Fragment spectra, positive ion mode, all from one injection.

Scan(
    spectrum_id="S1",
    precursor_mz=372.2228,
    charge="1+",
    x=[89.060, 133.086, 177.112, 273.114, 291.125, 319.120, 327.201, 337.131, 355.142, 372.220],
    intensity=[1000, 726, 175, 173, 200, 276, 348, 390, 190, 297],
    ion=["C4H9O2+", "C6H13O3+", "C8H17O4+", "", "", "", "C14H31O8+ (loss of CH3NO)", "", "", "C15H34NO9+ precursor"]
)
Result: Ion C15H34NO9+, likely [M+NH4]+ of C15H30O9; structure open. Retention time: 3.9 min.

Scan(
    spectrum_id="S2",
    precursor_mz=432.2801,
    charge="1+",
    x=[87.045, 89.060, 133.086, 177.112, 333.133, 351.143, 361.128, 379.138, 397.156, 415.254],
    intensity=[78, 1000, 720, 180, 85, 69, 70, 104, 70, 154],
    ion=["C4H7O2+", "C4H9O2+ from *CCOCCO", "C6H13O3+ from *CCOCCOCCO", "C8H17O4+ from *CCOCCOCCOCCO", "", "", "", "", "", "C18H39O10+ (loss of NH3)"]
)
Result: [M+NH4]+ of C18H38O10, probably Nonaethylene glycol, OCCOCCOCCOCCOCCOCCOCCOCCOCCO. Class: Organooxygen compounds. Retention time: 3.9 min.
Possible structures for C18H38O10 [M+NH4]+ (probability): Nonaethylene glycol, OCCOCCOCCOCCOCCOCCOCCOCCOCCO 0.84 | other 0.16

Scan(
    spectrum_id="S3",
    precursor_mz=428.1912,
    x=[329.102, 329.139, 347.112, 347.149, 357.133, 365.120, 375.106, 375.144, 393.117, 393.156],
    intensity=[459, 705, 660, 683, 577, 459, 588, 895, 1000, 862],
    ion=["C18H17O6+ (loss of C2H13NO3)", "C19H21O5+ (loss of CH9NO4)", "C18H19O7+ (loss of C2H11NO2)", "C19H23O6+ (loss of CH7NO3)", "C20H21O6+ (loss of H9NO3)", "", "", "C20H23O7+ (loss of 2 H2O + NH3)", "", "C20H25O8+ (loss of H2O + NH3)"]
)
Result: Ion C20H30NO9+, likely [M+NH4]+ of C20H26O9; structure open. Retention time: 3.9 min.

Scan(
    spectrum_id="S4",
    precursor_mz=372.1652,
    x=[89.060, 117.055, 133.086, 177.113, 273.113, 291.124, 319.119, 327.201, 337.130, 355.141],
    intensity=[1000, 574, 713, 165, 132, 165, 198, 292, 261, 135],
    ion=["C4H9O2+", "C5H9O3+", "C6H13O3+", "C8H17O4+", "C16H17O4+ (loss of CH9NO4)", "C16H19O5+ (loss of CH7NO3)", "C17H19O6+ (loss of 2 H2O + NH3)", "", "C17H21O7+ (loss of H2O + NH3)", ""]
)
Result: Ion C17H26NO8+, likely [M+NH4]+ of C17H22O8; structure open. Retention time: 4.0 min.

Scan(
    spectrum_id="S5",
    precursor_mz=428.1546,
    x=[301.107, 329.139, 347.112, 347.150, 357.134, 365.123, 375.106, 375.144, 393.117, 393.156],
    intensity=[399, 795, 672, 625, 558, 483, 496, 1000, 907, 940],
    ion=["C17H17O5+", "", "C18H19O7+ (loss of CH7NO3)", "", "", "C18H21O8+ (loss of CH5NO2)", "", "", "", ""]
)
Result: Composition C19H26NO10+; not identified further. Retention time: 4.1 min.

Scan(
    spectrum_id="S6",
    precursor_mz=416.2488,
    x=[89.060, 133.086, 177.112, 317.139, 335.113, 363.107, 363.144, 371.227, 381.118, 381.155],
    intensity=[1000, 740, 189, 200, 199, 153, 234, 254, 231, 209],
    ion=["C4H9O2+", "C6H13O3+", "C8H17O4+", "", "", "", "", "C16H35O9+ (loss of CH3NO)", "", ""]
)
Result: Ion C17H38NO10+, likely [M+NH4]+ of C17H34O10; structure open. Retention time: 4.2 min.
Possible structures for C17H34O10 [M+NH4]+ (probability): O=COCCOCCOCCOCCOCCOCCOCCOCCO (in silico) 0.13 | O=C(O)CCOCCOCCOCCOCCOCCOCCOCCO 0.08 | other 0.79

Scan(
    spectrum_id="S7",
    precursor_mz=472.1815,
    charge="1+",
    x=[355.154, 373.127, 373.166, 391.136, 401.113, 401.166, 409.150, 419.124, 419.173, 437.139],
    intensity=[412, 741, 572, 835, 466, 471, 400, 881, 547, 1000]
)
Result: Ion C21H30NO11+, likely [M+NH4]+ of C21H26O11; structure open. Retention time: 4.2 min.

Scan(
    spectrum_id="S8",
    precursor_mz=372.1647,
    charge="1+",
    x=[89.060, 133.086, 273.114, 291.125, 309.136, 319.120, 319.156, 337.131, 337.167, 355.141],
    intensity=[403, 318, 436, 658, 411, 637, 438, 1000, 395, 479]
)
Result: Composition C17H26NO8+; not identified further. A better scan would help confirm this. Retention time: 4.3 min.

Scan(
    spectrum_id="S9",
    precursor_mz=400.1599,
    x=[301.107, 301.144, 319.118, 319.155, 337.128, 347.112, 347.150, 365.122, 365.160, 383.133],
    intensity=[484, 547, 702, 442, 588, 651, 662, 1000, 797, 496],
    ion=["C17H17O5+ (loss of CH9NO4)", "", "C17H19O6+ (loss of CH7NO3)", "", "C17H21O7+ (loss of CH5NO2)", "C18H19O7+ (loss of 2 H2O + NH3)", "", "", "", "C18H23O9+ (loss of NH3)"]
)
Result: Ion C18H26NO9+, likely [M+NH4]+ of C18H22O9; structure open. Retention time: 4.3 min.

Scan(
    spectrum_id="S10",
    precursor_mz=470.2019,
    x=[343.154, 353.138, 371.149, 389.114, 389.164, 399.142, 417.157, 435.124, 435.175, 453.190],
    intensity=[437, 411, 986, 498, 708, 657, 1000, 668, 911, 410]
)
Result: Composition C22H32NO10+; not identified further. Retention time: 4.3 min.

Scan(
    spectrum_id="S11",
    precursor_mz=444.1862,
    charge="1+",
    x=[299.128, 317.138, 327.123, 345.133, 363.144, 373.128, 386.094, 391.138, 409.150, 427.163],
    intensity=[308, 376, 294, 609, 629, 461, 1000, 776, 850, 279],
    ion=["C18H19O4+", "C18H21O5+", "C19H19O5+", "C19H21O6+ (loss of CH9NO4)", "C19H23O7+ (loss of CH7NO3)", "C20H21O7+ (loss of H9NO3)", "", "", "C20H25O9+ (loss of H2O + NH3)", ""]
)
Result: Ion C20H30NO10+, likely [M+NH4]+ of C20H26O10; structure open. Retention time: 4.3 min.

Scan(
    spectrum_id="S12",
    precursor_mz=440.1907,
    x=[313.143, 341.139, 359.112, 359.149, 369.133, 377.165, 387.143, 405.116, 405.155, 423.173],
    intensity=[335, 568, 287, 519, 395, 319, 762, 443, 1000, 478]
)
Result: Tentative formulas, best first: C21H30NO9+ (63% of fragment height). Losses from the precursor: H2O + NH3 to 405.155. Retention time: 4.3 min.

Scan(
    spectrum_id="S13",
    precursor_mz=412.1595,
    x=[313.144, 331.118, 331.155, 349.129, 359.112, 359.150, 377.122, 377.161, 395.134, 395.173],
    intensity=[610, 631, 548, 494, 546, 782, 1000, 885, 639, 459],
    ion=["", "C18H19O6+ (loss of CH7NO3)", "", "C18H21O7+ (loss of CH5NO2)", "", "", "", "", "C19H23O9+ (loss of NH3)", ""]
)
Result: Ion C19H26NO9+, likely [M+NH4]+ of C19H22O9; structure open. Retention time: 4.3 min.

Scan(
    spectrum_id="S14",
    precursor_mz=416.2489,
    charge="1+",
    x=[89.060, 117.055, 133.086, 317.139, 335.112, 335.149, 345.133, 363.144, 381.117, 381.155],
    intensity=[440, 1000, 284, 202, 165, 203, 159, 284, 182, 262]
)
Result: Best ion formula, uncertain: C17H38NO10+. A better scan would help confirm this. Much of the strong signal is not assigned to this ion. Retention time: 4.4 min.

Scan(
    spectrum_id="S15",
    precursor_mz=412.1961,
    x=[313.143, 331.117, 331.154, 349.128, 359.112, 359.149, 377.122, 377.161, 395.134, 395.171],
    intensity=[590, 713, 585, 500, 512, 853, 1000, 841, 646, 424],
    ion=["C19H21O4+ (loss of CH9NO4)", "C18H19O6+ (loss of C2H11NO2)", "C19H23O5+ (loss of CH7NO3)", "C18H21O7+ (loss of C2H9NO)", "", "C20H23O6+ (loss of 2 H2O + NH3)", "", "C20H25O7+ (loss of H2O + NH3)", "", "C20H27O8+ (loss of NH3)"]
)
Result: Ion C20H30NO8+, likely [M+NH4]+ of C20H26O8; structure open. Retention time: 4.5 min.

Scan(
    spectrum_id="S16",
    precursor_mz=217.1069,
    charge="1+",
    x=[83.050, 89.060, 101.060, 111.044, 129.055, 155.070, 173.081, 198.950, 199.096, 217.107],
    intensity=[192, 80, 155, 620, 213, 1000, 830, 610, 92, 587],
    ion=["C5H7O+", "C4H9O2+", "C5H9O2+", "C6H7O2+", "C6H9O3+ (loss of C4H8O2)", "C8H11O3+ (loss of C2H6O2)", "C8H13O4+ (loss of C2H4O)", "", "C10H15O4+ (loss of H2O)", "C10H17O5+ precursor"]
)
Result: Best ion formula, uncertain: C10H17O5+. Retention time: 4.5 min.

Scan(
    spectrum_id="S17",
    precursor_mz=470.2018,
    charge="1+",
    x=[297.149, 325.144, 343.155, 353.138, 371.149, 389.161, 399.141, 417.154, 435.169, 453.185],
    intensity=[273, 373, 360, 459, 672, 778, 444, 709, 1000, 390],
    ion=["C19H21O3+", "C20H21O4+", "C20H23O5+", "", "C21H23O6+ (loss of CH9NO4)", "C21H25O7+ (loss of CH7NO3)", "", "C22H25O8+ (loss of 2 H2O + NH3)", "", ""]
)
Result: Composition C22H32NO10+; not identified further. Retention time: 4.6 min.

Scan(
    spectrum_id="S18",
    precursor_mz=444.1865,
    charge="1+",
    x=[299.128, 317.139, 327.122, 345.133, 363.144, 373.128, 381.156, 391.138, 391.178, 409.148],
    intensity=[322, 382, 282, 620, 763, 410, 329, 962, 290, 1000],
    ion=["C18H19O4+", "C18H21O5+", "C19H19O5+", "C19H21O6+ (loss of CH9NO4)", "C19H23O7+ (loss of CH7NO3)", "C20H21O7+ (loss of H9NO3)", "C19H25O8+ (loss of CH5NO2)", "C20H23O8+ (loss of 2 H2O + NH3)", "", ""]
)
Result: Ion C20H30NO10+, likely [M+NH4]+ of C20H26O10; structure open. Retention time: 4.6 min.

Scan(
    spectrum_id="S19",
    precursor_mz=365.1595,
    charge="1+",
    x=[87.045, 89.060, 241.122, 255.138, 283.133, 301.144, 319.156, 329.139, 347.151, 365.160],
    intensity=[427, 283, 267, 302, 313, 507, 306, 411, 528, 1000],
    ion=["C4H7O2+", "C4H9O2+", "C16H17O2+", "C17H19O2+", "C18H19O3+ (loss of CH6O4)", "C18H21O4+ (loss of CH2O2 + H2O)", "", "C19H21O5+ (loss of 2 H2O)", "", "C19H25O7+ precursor"]
)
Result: Ion C19H25O7+, likely [M+H]+ of C19H24O7; structure open. Retention time: 4.6 min.

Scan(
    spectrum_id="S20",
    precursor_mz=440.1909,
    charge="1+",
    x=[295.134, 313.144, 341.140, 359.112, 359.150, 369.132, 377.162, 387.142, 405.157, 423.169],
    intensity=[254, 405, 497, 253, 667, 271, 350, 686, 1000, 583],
    ion=["C19H19O3+", "C19H21O4+", "C20H21O5+ (loss of CH9NO4)", "C19H19O7+ (loss of C2H11NO2)", "C20H23O6+ (loss of CH7NO3)", "", "", "", "", ""]
)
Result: Ion C21H30NO9+, likely [M+NH4]+ of C21H26O9; structure open. Retention time: 4.7 min.

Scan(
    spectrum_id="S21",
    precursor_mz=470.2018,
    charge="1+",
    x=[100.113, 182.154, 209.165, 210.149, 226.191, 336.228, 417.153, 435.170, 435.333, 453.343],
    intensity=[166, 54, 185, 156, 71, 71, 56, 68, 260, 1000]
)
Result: Composition C22H32NO10+; not identified further. A better scan would help confirm this. Much of the strong signal is not assigned to this ion. Retention time: 4.7 min.

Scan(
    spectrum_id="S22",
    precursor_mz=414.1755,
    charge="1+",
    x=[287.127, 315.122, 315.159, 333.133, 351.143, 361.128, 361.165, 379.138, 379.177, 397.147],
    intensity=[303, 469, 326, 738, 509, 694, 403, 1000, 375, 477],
    ion=["C17H19O4+", "C18H19O5+ (loss of CH9NO4)", "", "C18H21O6+ (loss of CH7NO3)", "C18H23O7+ (loss of CH5NO2)", "", "", "", "", ""]
)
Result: Ion C19H28NO9+, likely [M+NH4]+ of C19H24O9; structure open. Retention time: 4.7 min.

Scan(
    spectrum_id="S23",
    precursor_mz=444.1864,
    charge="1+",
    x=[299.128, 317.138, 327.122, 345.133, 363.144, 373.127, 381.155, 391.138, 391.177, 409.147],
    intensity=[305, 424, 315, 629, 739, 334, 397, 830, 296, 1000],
    ion=["C18H19O4+", "C18H21O5+", "C19H19O5+", "C19H21O6+ (loss of CH9NO4)", "C19H23O7+ (loss of CH7NO3)", "", "C19H25O8+ (loss of CH5NO2)", "C20H23O8+ (loss of 2 H2O + NH3)", "", ""]
)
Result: Ion C20H30NO10+, likely [M+NH4]+ of C20H26O10; structure open. Retention time: 4.7 min.

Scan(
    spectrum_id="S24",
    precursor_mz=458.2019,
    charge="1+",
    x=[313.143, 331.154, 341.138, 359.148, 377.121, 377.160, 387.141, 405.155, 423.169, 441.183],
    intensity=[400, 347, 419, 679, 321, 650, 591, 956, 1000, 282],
    ion=["C19H21O4+", "C19H23O5+", "C20H21O5+", "C20H23O6+ (loss of CH9NO4)", "", "C20H25O7+ (loss of CH7NO3)", "", "C21H25O8+ (loss of 2 H2O + NH3)", "", ""]
)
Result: Composition C21H32NO10+; not identified further. Retention time: 4.7 min.

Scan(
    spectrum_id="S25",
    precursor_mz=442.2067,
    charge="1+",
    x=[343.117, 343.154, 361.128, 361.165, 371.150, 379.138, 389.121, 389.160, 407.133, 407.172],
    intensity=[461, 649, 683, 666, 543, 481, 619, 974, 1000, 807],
    ion=["C19H19O6+ (loss of C2H13NO3)", "C20H23O5+ (loss of CH9NO4)", "C19H21O7+ (loss of C2H11NO2)", "C20H25O6+ (loss of CH7NO3)", "C21H23O6+ (loss of H9NO3)", "C19H23O8+ (loss of C2H9NO)", "", "C21H25O7+ (loss of 2 H2O + NH3)", "", ""]
)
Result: Ion C21H32NO9+, likely [M+NH4]+ of C21H28O9; structure open. Retention time: 4.8 min.

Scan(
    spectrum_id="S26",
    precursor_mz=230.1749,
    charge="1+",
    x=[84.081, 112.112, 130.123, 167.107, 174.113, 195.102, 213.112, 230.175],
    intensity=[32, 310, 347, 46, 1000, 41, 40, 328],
    ion=["", "C7H14N+", "C7H16NO+ from *N1CCCCC1CCO", "C10H15O2+ (loss of C2H9NO)", "C8H16NO3+ from *OC(=O)N1CCCCC1CCO", "", "", "C12H24NO3+ precursor"]
)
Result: [M+H]+ of C12H23NO3, probably Icaridin, CCC(C)OC(=O)N1CCCCC1CCO. Class: Piperidines. Retention time: 4.8 min.
Possible structures for C12H23NO3 [M+H]+ (probability): Icaridin, CCC(C)OC(=O)N1CCCCC1CCO 0.81 | other 0.19

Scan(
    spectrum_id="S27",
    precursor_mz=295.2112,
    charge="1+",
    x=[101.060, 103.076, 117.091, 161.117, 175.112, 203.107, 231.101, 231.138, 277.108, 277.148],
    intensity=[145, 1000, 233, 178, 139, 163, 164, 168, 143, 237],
    ion=["C5H9O2+", "C5H11O2+", "C6H13O2+", "C8H17O3+", "", "", "", "", "", ""]
)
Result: Best ion formula, uncertain: C14H31O6+. Retention time: 4.8 min.
Possible structures for C14H30O6 [M+H]+ (probability): CC(O)COC(C)COC(C)COC(C)COCCO (in silico) 0.10 | 1,4-bis[2-(2-methoxyethoxy)ethoxy]butane, COCCOCCOCCCCOCCOCCOC 0.05 | 3,6,9,12,15,18-Hexaoxaicosane, CCOCCOCCOCCOCCOCCOCC 0.03 | other 0.82

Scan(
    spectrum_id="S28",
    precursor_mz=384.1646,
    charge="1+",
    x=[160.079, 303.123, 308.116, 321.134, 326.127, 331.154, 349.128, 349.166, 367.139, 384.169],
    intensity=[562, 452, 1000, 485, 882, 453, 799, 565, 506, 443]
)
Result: Ion C18H26NO8+, likely [M+NH4]+ of C18H22O8; structure open. Retention time: 4.9 min.

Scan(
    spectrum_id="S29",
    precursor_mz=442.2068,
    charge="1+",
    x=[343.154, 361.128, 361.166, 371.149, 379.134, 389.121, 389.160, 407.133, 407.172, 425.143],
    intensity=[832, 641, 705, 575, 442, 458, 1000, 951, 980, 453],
    ion=["C20H23O5+ (loss of CH9NO4)", "C19H21O7+ (loss of C2H11NO2)", "C20H25O6+ (loss of CH7NO3)", "C21H23O6+ (loss of H9NO3)", "", "", "C21H25O7+ (loss of 2 H2O + NH3)", "", "C21H27O8+ (loss of H2O + NH3)", ""]
)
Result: Ion C21H32NO9+, likely [M+NH4]+ of C21H28O9; structure open. Retention time: 4.9 min.

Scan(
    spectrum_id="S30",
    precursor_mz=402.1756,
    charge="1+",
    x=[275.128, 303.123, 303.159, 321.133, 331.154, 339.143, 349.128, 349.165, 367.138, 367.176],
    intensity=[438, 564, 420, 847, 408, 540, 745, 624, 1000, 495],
    ion=["C16H19O4+", "C17H19O5+ (loss of CH9NO4)", "", "C17H21O6+ (loss of CH7NO3)", "", "C17H23O7+ (loss of CH5NO2)", "C18H21O7+ (loss of 2 H2O + NH3)", "", "", ""]
)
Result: Ion C18H28NO9+, likely [M+NH4]+ of C18H24O9; structure open. Retention time: 4.9 min.

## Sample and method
Source given for the study: environmental samples
MS platform: Q Exactive
Sample: depth (m): 10; method: C18 reverse phase, Q Exactive; extract: solid phase extraction (PPL), methanol elution; setting: reef; material: seawater dissolved organic matter
Dataset: DOM samples from Aruba 2019
